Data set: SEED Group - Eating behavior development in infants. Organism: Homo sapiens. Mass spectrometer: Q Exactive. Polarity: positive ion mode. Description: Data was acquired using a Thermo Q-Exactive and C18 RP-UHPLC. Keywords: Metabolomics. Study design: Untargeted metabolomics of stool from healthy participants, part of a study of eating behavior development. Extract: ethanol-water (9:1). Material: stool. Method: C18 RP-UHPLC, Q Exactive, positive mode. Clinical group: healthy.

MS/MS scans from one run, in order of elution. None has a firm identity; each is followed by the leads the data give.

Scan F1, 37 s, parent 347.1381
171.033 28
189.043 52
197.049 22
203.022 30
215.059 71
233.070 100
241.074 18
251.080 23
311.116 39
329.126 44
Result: Losses from the precursor: 2 H2O to 311.116. Candidate ion formulas, none certain: C13H23N4O5S+ (100% of fragment height).

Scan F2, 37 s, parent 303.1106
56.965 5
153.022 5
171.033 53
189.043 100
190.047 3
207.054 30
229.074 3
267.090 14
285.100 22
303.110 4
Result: Losses from the precursor: H2O to 285.100, 2 H2O to 267.090.

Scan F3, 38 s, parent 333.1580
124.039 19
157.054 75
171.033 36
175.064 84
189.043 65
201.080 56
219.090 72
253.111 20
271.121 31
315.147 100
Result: Losses from the precursor: H2O to 315.147.

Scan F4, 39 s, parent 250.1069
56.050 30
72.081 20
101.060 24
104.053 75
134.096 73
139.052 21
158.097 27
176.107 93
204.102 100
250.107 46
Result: Tentative composition C13H16NO4+. Confidence 0.89.
Annotated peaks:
56.050 C3H6N+
72.081 C4H10N+
101.060 C5H9O2+
134.096 C9H12N+
158.097 C11H12N+ (C2H4O4 lost)
176.107 C11H14NO+ (C2H2O3 lost)
204.102 C12H14NO2+ (CH2O2 lost)
250.107 precursor

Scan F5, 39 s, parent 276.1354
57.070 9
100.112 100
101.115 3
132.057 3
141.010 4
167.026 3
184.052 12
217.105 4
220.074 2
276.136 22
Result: Candidate ion formulas, none certain: C12H23NO4P+ (58% of fragment height); C14H18N3O3+ (59% of fragment height). If C12H23NO4P+: main product ions: 100.112 C6H14N+, 57.070 C4H9+.

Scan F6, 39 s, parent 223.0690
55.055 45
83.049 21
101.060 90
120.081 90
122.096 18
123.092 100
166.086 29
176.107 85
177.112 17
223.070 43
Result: By mass alone: 123.092 C7H11N2+, 83.049 C5H7O+, 55.055 C4H7+.

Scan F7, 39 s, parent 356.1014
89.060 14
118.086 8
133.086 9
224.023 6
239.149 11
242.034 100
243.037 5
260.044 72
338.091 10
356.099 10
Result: By mass alone: 133.086 C6H13O3+, 118.086 C5H12NO2+, 89.060 C4H9O2+. Candidate ion formulas, none certain: C12H24NO7P2+ (94% of fragment height).

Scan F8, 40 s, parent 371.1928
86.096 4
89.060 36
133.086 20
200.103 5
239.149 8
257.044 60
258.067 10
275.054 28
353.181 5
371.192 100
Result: Tentative composition C16H27N4O6+. This scan alone may not settle the call.

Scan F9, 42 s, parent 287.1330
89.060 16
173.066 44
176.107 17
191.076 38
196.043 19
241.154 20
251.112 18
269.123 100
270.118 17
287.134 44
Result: Losses from the precursor: H2O to 269.123, 2 H2O to 251.112. By mass alone: 89.060 C4H9O2+. Commonly read as 89.060 (polyethylene glycol unit), though other structures fit.

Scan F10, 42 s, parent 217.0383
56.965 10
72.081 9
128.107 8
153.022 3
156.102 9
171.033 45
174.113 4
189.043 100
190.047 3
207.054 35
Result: Losses from the precursor: CO to 189.043, CH2O2 to 171.033.

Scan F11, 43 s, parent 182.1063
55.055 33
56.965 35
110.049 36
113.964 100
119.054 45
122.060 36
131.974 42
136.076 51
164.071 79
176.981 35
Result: No confident match or formula.

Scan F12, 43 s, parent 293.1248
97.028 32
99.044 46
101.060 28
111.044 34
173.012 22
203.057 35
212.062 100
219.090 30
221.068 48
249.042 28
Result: By mass alone: 99.044 C5H7O2+, 97.028 C5H5O2+.

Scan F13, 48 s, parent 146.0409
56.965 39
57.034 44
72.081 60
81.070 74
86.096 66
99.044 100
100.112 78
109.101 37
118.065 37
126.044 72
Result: By mass alone: 81.070 C6H9+.

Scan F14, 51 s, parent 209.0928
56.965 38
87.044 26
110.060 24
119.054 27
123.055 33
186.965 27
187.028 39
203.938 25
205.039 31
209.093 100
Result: Tentative composition C10H13N2O3+. This scan alone may not settle the call.

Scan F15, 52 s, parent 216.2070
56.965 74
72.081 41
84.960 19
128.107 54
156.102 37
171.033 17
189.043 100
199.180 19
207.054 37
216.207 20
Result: Ion formula C11H26N3O+; adduct and structure open. This scan alone may not settle the call. Some main peaks are unassigned, so the spectrum may be mixed.

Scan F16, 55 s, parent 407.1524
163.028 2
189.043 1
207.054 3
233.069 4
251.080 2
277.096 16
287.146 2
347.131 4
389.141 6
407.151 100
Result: Losses from the precursor: H2O to 389.141, C2H4O2 to 347.131.

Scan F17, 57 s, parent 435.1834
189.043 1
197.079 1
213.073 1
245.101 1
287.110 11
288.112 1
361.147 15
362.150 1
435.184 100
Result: Likely formula C17H32O11 ([M+Na]+, ion C17H32NaO11+). Confidence 0.72.
Annotated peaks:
197.079 C8H14NaO4+
213.073 C8H14NaO5+
287.110 C11H20NaO7+
361.147 C14H26NaO9+ (C3H6O2 lost)
435.184 precursor

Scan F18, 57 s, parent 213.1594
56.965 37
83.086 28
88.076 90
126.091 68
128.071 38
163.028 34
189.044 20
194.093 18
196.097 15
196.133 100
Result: Likely formula C11H20N2O2 ([M+H]+, ion C11H21N2O2+). Confidence 0.79.
Annotated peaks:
83.086 C6H11+
88.076 C4H10NO+
126.091 C7H12NO+ (C4H9NO lost)
128.071 C6H10NO2+ (C5H11N lost)
196.133 C11H18NO2+ (NH3 lost)

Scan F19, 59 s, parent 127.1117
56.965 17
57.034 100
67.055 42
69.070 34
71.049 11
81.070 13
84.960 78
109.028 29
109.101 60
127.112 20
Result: Likely formula C8H14O ([M+H]+, ion C8H15O+). Confidence 0.73.
Chance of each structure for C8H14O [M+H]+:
octenal, CCCCCC=CC=O, p=0.08
Oct-1-en-3-one, C=CC(=O)CCCCC, p=0.05
2-ethyl-2-hexenal, CCCC=C(C=O)CC, p=0.04
not listed, p=0.83
Annotated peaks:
57.034 C3H5O+ (C5H10 lost)
67.055 C5H7+ (C3H8O lost)
69.070 C5H9+ (C3H6O lost)
71.049 C4H7O+ (C4H8 lost)
81.070 C6H9+ (C2H6O lost)
109.101 C8H13+ (H2O lost)
127.112 precursor

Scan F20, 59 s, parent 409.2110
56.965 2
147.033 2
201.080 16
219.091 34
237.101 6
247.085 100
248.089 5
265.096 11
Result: Reads as metal adduct ion. Confidence 0.62.

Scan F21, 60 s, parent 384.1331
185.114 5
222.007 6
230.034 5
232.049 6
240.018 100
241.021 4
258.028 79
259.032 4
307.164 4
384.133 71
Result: No confident match or formula.

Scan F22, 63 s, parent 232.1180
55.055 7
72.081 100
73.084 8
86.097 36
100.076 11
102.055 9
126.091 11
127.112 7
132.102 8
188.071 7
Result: Likely formula C10H17NO5 ([M+H]+, ion C10H18NO5+). Class: Carboxylic acids and derivatives. Confidence 0.89.
Annotated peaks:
55.055 C4H7+
72.081 C4H10N+
86.097 C5H12N+
100.076 C5H10NO+
102.055 C4H8NO2+
126.091 C7H12NO+
127.112 C8H15O+
132.102 C6H14NO2+

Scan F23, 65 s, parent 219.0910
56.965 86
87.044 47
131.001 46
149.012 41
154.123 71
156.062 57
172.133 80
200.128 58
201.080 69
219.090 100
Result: Losses from the precursor: H2O to 201.080. By mass alone: 87.044 C4H7O2+.

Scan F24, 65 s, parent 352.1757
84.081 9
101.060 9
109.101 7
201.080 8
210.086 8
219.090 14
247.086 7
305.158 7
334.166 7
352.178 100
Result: Losses from the precursor: H2O to 334.166. By mass alone: 109.101 C8H13+, 101.060 C5H9O2+, 84.081 C5H10N+. Commonly read as 84.081 (lysine or pipecolate immonium), though other structures fit.

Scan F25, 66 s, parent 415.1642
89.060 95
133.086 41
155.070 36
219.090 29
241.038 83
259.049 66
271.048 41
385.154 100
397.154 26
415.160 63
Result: Losses from the precursor: H2O to 397.154, CH2O to 385.154. By mass alone: 89.060 C4H9O2+. Commonly read as 89.060 (polyethylene glycol unit), though other structures fit. Candidate ion formulas, none certain: C17H27N4O6S+ (92% of fragment height).

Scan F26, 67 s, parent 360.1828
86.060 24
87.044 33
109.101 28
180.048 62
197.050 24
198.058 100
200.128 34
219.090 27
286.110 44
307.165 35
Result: By mass alone: 109.101 C8H13+, 87.044 C4H7O2+, 86.060 C4H8NO+. Candidate ion formulas, none certain: C17H30NO5S+ (78% of fragment height).

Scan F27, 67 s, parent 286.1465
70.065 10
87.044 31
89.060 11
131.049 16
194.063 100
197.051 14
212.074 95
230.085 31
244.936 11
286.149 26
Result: Likely formula C14H23NO3S ([M+H]+, ion C14H24NO3S+). Confidence 0.79.
Annotated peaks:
70.065 C4H8N+
87.044 C4H7O2+
131.049 C9H7O+
197.051 C9H11NO2S+•
212.074 C10H14NO2S+ (C4H10O lost)
230.085 C10H16NO3S+ (C4H8 lost)
286.149 precursor

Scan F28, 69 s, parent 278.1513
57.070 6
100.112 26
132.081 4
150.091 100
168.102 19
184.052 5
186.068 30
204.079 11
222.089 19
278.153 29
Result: Losses from the precursor: C4H8 to 222.089. Candidate ion formulas, none certain: C12H25NO4P+ (66% of fragment height). Top candidate: [M+H]+ of C12H24NO4P. If C12H25NO4P+: peaks explained: 222.089 C8H17NO4P+, 204.079 C8H15NO3P+, 150.091 C9H12NO+, 100.112 C6H14N+, 57.070 C4H9+.

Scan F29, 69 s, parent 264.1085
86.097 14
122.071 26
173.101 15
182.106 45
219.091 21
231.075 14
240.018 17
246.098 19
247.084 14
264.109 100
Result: Losses from the precursor: H2O to 246.098. By mass alone: 122.071 C6H8N3+, 86.097 C5H12N+. Commonly read as 86.097 (leucine or isoleucine immonium), though other structures fit.

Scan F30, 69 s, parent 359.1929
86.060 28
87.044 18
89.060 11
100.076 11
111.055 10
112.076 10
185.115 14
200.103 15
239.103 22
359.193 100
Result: By mass alone: 111.055 C5H7N2O+, 89.060 C4H9O2+, 87.044 C4H7O2+, 86.060 C4H8NO+. Commonly read as 89.060 (polyethylene glycol unit), though other structures fit. Candidate ion formulas, none certain: C15H27N4O6+ (86% of fragment height).

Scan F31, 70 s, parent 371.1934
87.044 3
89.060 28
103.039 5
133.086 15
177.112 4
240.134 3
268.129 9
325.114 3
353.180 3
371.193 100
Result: Likely formula C16H26N4O6 ([M+H]+, ion C16H27N4O6+). This scan alone may not settle the call. Confidence 0.84.
Annotated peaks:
87.044 C4H7O2+
89.060 C4H9O2+
103.039 C4H7O3+
133.086 C6H13O3+
177.112 C8H17O4+
240.134 C11H18N3O3+
268.129 C12H18N3O4+
353.180 C16H25N4O5+ (H2O lost)
371.193 precursor

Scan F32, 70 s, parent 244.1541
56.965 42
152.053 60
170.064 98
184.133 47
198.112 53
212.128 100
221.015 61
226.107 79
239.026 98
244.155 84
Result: Tentative composition C12H22NO4+.

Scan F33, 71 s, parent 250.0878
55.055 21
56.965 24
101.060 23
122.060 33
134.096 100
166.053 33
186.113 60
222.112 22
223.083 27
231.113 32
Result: By mass alone: 134.096 C9H12N+, 122.060 C7H8NO+, 55.055 C4H7+.

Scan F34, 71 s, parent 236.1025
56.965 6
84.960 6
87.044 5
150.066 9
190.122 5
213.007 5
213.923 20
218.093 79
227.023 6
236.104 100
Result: Tentative composition C11H14N3O3+. Confidence 0.66.
Annotated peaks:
87.044 C4H7O2+
150.066 C7H8N3O+ (C4H6O2 lost)
218.093 C11H12N3O2+ (H2O lost)
236.104 precursor
